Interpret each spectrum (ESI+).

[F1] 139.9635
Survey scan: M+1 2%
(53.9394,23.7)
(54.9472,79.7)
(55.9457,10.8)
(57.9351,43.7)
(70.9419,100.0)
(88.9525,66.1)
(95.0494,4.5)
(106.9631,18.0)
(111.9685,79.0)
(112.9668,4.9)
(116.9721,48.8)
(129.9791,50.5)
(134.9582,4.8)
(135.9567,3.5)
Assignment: Reads as inorganic or metal-containing ion. Estimated probability 0.80. RT = 4.7 min Energy setting: 57.

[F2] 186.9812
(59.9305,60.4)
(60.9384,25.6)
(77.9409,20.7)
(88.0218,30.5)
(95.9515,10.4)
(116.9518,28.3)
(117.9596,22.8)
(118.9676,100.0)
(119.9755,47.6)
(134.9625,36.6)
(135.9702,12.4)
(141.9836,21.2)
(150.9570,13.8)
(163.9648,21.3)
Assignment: Reads as inorganic or metal-containing ion. Estimated probability 0.80. RT = 4.5 min Energy setting: 57.

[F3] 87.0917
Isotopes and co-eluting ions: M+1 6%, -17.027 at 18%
(59.0606,3.4) [C2H7N2+ (C2H4 lost)]
(70.0653,42.1) [C4H8N+ (NH3 lost)]
(87.0918,100.0) [C4H11N2+ precursor]
Assignment: [M+H]+ of C4H10N2; best candidate, uncertain: Piperazine, C1CNCCN1. Estimated probability 0.69. RT = 4.6 min Energy setting: 57.
Candidates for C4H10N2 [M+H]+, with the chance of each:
0.69 Piperazine, C1CNCCN1
0.04 pyrrolidin-3-amine, NC1CCNC1
0.27 none of these

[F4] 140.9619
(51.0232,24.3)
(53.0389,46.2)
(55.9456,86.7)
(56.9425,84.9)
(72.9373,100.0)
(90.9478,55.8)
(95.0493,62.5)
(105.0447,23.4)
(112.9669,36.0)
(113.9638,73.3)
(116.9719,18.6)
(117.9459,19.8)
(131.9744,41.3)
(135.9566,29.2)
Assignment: Reads as inorganic or metal-containing ion. Estimated probability 0.80. The spectrum may be mixed. RT = 4.9 min Energy setting: 57.

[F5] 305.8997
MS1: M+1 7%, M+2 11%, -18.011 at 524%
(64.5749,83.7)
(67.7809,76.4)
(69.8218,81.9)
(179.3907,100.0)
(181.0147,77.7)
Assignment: Reads as inorganic or metal-containing ion. A better scan would help confirm this. Estimated probability 0.78. RT = 4.5 min Energy setting: 57.

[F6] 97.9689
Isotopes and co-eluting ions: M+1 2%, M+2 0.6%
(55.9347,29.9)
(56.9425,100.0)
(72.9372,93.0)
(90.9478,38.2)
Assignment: Reads as inorganic or metal-containing ion. Estimated probability 0.80. RT = 4.7 min Energy setting: 57.

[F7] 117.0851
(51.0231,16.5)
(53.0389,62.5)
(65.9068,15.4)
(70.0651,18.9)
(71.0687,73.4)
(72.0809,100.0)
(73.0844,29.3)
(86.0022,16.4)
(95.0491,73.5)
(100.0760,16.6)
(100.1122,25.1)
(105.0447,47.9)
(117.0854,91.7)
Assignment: Not annotated. The spectrum may be mixed. RT = 4.8 min Energy setting: 57.

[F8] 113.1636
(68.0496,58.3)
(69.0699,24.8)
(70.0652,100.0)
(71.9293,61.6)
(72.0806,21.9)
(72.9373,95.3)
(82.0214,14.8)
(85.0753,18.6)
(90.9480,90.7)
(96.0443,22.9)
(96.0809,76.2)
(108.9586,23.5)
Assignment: No annotation. The spectrum may be mixed. RT = 5.1 min Energy setting: 57.

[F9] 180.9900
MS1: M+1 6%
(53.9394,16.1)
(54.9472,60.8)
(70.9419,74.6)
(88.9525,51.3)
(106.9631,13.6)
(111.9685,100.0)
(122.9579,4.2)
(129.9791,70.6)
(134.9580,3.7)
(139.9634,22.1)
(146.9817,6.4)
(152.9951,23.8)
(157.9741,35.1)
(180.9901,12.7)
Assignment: Reads as inorganic or metal-containing ion. Estimated probability 0.80. RT = 4.7 min Energy setting: 57.

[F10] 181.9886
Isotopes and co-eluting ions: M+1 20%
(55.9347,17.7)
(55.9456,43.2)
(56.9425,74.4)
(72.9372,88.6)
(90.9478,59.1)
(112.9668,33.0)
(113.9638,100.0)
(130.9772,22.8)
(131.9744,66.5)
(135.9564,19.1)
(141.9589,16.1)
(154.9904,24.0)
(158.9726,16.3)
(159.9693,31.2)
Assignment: Reads as inorganic or metal-containing ion. Estimated probability 0.80. RT = 4.4 min Energy setting: 57.

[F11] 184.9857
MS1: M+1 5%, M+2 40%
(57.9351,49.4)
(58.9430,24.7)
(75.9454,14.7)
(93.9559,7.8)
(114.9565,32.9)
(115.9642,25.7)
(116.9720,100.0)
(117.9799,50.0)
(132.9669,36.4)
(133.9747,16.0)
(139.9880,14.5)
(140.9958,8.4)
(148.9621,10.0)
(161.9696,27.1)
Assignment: Reads as inorganic or metal-containing ion. Estimated probability 0.80. RT = 4.7 min Energy setting: 57.

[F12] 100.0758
(55.0545,87.7) [C4H7+ (CH3NO lost)]
(58.0290,15.4) [C2H4NO+ (C3H6 lost)]
(69.0337,4.7) [C4H5O+ (CH5N lost)]
(83.0856,100.0)
(100.0758,91.4) [C5H10NO+ precursor]
Assignment: C5H10NO+; most likely C5H9NO as [M+H]+. No structure assigned. Estimated probability 0.85. The spectrum may be mixed. RT = 5.0 min Energy setting: 57.
Candidates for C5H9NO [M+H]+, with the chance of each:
0.31 1-Formylpyrrolidine, O=CN1CCCC1
0.69 none of these

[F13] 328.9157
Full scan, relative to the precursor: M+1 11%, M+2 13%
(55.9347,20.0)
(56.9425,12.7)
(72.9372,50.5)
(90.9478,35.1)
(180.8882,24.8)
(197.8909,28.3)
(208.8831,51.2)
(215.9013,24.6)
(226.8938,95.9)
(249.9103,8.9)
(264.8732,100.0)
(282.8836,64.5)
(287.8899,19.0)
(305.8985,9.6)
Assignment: Reads as inorganic or metal-containing ion. Estimated probability 0.80. RT = 4.6 min Energy setting: 57.

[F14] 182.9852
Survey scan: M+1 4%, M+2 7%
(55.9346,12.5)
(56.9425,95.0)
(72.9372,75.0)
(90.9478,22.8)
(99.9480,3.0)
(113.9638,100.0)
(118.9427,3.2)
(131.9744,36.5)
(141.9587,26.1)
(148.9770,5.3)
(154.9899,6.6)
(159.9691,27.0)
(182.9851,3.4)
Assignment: Reads as inorganic or metal-containing ion. Estimated probability 0.80. RT = 4.8 min Energy setting: 57.

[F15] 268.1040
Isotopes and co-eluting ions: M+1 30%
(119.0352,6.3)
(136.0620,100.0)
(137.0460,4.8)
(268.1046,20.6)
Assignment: Losses from the precursor: C5H8O4 to 136.0620. Small ions: 136.0620 C5H6N5+, 119.0352 C5H3N4+. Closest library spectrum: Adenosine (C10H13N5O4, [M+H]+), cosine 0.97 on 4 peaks; too weak to name it. RT = 4.9 min Energy setting: 57.

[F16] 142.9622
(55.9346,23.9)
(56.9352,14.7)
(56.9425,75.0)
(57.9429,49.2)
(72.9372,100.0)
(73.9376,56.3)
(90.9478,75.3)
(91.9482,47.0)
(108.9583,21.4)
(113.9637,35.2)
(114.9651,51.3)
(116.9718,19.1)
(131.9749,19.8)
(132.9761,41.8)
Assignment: Reads as inorganic or metal-containing ion. Estimated probability 0.80. The spectrum may be mixed. RT = 4.6 min Energy setting: 57.

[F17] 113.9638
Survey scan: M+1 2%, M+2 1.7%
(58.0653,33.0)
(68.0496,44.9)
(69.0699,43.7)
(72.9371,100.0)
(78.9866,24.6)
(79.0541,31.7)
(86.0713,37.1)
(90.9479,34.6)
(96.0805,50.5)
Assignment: Reads as iron adduct ion (FeC2H4NO+). Estimated probability 0.97. RT = 4.8 min Energy setting: 57.

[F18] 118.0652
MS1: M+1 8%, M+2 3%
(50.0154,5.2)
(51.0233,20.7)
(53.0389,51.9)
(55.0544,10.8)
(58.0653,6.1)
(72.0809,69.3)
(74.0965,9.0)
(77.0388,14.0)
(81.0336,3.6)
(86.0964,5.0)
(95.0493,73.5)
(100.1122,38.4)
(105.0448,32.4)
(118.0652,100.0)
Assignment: Ion formula C8H8N+; adduct and structure open. RT = 4.7 min Energy setting: 57.

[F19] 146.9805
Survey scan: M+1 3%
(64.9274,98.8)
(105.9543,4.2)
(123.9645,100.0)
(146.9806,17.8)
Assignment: Reads as inorganic or metal-containing ion. Estimated probability 0.80. RT = 4.5 min Energy setting: 57.

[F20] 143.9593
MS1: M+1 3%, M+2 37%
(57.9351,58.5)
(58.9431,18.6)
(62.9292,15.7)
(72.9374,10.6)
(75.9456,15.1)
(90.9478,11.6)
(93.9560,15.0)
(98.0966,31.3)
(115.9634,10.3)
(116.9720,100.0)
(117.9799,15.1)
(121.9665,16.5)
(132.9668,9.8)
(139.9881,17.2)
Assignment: Reads as inorganic or metal-containing ion. Estimated probability 0.80. RT = 4.5 min Energy setting: 57.

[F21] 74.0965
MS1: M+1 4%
(58.0653,1.6) [C3H8N+ (CH4 lost)]
(59.0731,0.7)
(74.0965,100.0) [C4H12N+ precursor]
Assignment: Ion formula C4H12N+; adduct and structure open. Estimated probability 1.00. RT = 4.5 min Energy setting: 57.
Candidates, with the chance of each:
0.30 Tetramethylammonium, C[N+](C)(C)C as [M]+
0.09 N,N-Dimethylethylamine, CCN(C)C as [M+H]+
0.61 none of these

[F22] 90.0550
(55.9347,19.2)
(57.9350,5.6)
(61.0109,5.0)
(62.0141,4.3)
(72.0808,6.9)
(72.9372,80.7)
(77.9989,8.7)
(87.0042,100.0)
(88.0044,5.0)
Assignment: Ion formula C3H8NO2+; adduct and structure open. Much of the strong signal is not assigned to this ion. The spectrum may be mixed. RT = 5.1 min Energy setting: 57.

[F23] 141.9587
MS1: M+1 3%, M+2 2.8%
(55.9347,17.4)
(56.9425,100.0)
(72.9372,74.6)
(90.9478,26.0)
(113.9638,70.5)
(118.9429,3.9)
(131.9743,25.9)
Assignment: Reads as inorganic or metal-containing ion. Estimated probability 0.80. RT = 4.5 min Energy setting: 57.

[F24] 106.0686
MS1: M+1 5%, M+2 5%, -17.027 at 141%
(58.0653,4.6) [C3H8N+ (CH4S lost)]
(60.0445,3.2)
(61.0108,48.3) [C2H5S+ (C2H7N lost)]
(64.9274,94.1)
(89.0420,100.0) [C4H9S+ (NH3 lost)]
Assignment: Tentative composition C4H12NS+. Estimated probability 0.81. RT = 5.1 min Energy setting: 57.

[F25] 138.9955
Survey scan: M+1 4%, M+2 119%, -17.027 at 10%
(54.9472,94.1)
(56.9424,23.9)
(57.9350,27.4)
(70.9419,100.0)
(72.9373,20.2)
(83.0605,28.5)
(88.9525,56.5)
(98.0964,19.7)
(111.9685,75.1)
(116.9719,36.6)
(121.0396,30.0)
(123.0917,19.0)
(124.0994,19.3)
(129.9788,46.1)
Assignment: Reads as inorganic or metal-containing ion. Estimated probability 0.80. RT = 4.9 min Energy setting: 57.

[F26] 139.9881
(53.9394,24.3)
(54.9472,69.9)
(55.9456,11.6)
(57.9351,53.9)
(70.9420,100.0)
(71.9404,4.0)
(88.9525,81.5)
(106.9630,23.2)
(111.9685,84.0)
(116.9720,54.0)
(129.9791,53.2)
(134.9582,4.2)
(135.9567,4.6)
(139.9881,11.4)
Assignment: Reads as inorganic or metal-containing ion. Estimated probability 0.80. The spectrum may be mixed. RT = 4.5 min Energy setting: 57.

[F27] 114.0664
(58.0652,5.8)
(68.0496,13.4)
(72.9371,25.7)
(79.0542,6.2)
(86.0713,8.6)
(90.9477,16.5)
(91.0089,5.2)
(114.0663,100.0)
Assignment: Tentative composition C4H8N3O+. The spectrum may be mixed. RT = 4.8 min Energy setting: 57.

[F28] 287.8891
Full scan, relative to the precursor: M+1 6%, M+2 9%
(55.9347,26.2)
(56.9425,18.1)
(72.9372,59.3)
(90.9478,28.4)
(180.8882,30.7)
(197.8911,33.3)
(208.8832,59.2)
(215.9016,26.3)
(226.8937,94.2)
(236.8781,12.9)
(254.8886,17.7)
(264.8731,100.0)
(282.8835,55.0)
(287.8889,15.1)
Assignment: Reads as inorganic or metal-containing ion. Estimated probability 0.80. RT = 4.8 min Energy setting: 57.

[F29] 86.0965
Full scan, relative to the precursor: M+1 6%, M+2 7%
(53.0025,2.3)
(53.9319,1.5)
(56.0497,1.9) [C3H6N+ (C2H6 lost)]
(57.0576,4.8)
(58.0654,1.9) [C3H8N+ (C2H4 lost)]
(69.0336,6.0)
(69.0701,13.8) [C5H9+ (NH3 lost)]
(86.0965,100.0) [C5H12N+ precursor]
Assignment: C5H12N+; most likely C5H11N as [M+H]+. No structure assigned. Estimated probability 0.80. RT = 5.0 min Energy setting: 57.
Candidates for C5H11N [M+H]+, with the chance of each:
0.07 pentan-2-imine, CCCC(C)=N
0.07 Piperidine, C1CCNCC1
0.86 none of these

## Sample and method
Study organism: Eggerthella lenta
Instrument: Thermo Q Exactive HF hybrid Orbitrap
Run details: strain: c; time: 56; sample: HR_c_TP4i_1
Dataset: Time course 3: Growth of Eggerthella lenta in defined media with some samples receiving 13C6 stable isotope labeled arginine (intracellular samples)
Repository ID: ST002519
